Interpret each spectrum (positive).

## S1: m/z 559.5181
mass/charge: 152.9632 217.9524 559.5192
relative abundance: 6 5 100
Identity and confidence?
Reads as inorganic or metal-containing ion. This scan alone may not settle the call. (p = 0.78). Retention 12.5 min.

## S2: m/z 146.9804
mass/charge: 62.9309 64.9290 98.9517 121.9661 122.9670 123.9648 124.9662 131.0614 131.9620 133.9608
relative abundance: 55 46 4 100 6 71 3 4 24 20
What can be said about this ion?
Reads as inorganic or metal-containing ion. (p = 0.80). Retention 12.5 min.

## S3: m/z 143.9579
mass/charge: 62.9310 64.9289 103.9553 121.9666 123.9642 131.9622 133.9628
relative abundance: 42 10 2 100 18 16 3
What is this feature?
Reads as inorganic or metal-containing ion. (p = 0.80). Retention 12.7 min.

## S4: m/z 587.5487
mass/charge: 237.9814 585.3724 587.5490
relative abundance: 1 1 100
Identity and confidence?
Composition C36H72N2NaO2+; not identified further. This ion alone may not settle the call. Retention 13.0 min.

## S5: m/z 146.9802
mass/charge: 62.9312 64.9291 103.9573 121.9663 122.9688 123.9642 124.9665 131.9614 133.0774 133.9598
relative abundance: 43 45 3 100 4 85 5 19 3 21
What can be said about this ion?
Reads as inorganic or metal-containing ion. (p = 0.80). Retention 13.1 min.

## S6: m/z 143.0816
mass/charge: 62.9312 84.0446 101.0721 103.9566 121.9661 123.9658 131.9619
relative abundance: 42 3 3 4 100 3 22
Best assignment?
Ion formula probably C6H11N2O2+. Much of the strong signal is not assigned to this ion. Retention 13.1 min.

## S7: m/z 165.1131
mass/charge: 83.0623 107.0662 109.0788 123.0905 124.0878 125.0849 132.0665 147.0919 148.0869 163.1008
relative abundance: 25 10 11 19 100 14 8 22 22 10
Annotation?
Composition C8H13N4+; not identified further. This scan alone may not settle the call. (p = 0.97). Retention 13.1 min.
Assigned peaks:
  148.0869: C8H10N3+ (NH3 lost)
  124.0878: C6H10N3+ (C2H3N lost)

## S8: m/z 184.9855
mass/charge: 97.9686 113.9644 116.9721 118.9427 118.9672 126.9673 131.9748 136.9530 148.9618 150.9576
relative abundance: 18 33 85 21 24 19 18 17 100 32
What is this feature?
Reads as inorganic or metal-containing ion. (p = 0.80). Retention 13.3 min.

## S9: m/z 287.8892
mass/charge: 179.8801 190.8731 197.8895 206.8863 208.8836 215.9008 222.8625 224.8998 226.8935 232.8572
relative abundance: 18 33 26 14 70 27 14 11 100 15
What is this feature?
Reads as inorganic or metal-containing ion. (p = 0.80). Retention 13.3 min.

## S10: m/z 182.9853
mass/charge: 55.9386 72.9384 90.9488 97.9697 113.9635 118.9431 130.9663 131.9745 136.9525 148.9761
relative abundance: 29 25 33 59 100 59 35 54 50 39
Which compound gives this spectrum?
Reads as inorganic or metal-containing ion. (p = 0.80). Retention 13.4 min.

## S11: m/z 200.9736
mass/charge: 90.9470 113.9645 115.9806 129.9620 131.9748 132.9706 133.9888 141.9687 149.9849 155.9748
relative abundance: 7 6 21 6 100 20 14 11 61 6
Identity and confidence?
Reads as inorganic or metal-containing ion. (p = 0.80). Retention 13.4 min.

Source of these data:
Source given for the study: food metagenome
Instrument: maXis
Study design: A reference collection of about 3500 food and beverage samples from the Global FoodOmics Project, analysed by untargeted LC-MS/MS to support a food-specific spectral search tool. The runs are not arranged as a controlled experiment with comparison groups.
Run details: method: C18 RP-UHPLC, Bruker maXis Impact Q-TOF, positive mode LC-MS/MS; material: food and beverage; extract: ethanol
Project: Global Foodomics dataset 3500
Tags: food
